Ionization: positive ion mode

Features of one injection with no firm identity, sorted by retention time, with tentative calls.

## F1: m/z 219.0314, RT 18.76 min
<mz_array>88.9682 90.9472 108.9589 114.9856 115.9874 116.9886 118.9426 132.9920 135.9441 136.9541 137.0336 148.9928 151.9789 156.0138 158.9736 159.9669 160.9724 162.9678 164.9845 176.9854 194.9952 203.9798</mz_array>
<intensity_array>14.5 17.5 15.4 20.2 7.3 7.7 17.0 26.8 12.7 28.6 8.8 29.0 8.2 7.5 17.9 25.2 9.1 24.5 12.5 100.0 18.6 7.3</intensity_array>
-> Reads as inorganic or metal-containing ion.

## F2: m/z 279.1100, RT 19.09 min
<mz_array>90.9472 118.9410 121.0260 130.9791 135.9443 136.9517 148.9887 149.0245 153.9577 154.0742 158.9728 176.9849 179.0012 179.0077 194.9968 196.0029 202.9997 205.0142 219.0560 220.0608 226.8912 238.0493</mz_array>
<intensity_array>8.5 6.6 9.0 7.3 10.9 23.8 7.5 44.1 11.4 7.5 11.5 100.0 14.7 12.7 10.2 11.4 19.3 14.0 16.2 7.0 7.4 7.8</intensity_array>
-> Reads as metal adduct ion.

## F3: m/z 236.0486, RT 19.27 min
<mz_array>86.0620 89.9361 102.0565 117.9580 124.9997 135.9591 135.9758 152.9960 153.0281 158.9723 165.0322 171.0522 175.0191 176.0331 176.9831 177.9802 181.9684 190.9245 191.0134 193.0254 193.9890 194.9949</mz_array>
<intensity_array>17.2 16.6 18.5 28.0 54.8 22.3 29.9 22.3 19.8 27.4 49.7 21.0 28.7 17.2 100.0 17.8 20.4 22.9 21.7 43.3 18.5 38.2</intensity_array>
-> Unknown.

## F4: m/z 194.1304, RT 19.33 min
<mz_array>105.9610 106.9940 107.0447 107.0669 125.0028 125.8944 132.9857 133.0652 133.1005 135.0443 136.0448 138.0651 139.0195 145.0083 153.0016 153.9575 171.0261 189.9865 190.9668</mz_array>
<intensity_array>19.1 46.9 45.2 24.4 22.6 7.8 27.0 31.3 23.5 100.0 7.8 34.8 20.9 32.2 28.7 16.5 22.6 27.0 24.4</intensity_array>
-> Ion formula probably C10H16N3O+. The call may need more than this one scan. Some main peaks are unassigned, so the spectrum may be mixed.

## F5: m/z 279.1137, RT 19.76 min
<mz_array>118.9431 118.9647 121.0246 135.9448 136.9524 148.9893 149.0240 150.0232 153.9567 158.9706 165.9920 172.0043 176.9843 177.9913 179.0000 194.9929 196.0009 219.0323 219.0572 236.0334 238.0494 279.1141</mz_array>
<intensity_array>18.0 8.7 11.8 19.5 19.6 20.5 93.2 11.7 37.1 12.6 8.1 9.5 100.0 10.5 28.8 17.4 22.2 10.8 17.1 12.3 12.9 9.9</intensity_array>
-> Reads as metal adduct ion.
